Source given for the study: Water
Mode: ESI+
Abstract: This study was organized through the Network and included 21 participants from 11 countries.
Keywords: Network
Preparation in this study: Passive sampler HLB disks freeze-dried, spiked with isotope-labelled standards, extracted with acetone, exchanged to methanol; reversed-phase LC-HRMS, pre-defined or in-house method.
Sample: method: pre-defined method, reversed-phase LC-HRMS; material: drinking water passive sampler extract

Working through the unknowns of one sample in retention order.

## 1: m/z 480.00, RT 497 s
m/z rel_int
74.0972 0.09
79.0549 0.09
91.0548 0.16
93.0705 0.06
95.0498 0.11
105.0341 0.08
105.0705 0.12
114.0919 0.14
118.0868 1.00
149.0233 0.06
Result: Small ions: 118.0868 C5H12NO2+, 114.0919 C6H12NO+.

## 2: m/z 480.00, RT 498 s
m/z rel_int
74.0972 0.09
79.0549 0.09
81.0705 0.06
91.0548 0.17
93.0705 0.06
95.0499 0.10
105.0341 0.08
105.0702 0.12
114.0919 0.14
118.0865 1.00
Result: Small ions: 118.0865 C5H12NO2+, 114.0919 C6H12NO+, 105.0702 C8H9+.

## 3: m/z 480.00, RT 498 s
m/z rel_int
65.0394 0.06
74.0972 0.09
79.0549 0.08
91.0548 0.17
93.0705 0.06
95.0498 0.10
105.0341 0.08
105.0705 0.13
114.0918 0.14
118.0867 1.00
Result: Small ions: 118.0867 C5H12NO2+, 114.0918 C6H12NO+.

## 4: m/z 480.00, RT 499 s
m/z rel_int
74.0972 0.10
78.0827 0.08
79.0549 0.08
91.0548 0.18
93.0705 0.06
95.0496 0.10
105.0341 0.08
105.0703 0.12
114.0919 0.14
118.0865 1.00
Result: Small ions: 118.0865 C5H12NO2+, 114.0919 C6H12NO+, 105.0703 C8H9+.

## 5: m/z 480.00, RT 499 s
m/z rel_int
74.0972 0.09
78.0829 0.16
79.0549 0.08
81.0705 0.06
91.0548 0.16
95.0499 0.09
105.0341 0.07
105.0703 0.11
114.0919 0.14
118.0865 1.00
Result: Small ions: 118.0865 C5H12NO2+, 114.0919 C6H12NO+, 105.0703 C8H9+.

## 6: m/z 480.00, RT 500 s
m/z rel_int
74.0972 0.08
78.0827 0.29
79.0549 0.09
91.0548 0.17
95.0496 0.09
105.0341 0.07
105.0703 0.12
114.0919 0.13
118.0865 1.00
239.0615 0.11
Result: Small ions: 118.0865 C5H12NO2+, 114.0919 C6H12NO+, 105.0703 C8H9+.

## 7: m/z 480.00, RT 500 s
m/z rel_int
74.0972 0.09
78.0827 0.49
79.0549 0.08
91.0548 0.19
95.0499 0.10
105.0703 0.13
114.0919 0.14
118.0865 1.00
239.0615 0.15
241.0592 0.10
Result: Small ions: 118.0865 C5H12NO2+, 114.0919 C6H12NO+, 105.0703 C8H9+.

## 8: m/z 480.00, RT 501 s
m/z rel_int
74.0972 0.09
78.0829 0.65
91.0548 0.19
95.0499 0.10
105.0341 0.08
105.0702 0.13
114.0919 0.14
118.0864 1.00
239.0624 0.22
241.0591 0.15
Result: Small ions: 118.0864 C5H12NO2+, 114.0919 C6H12NO+, 105.0702 C8H9+.
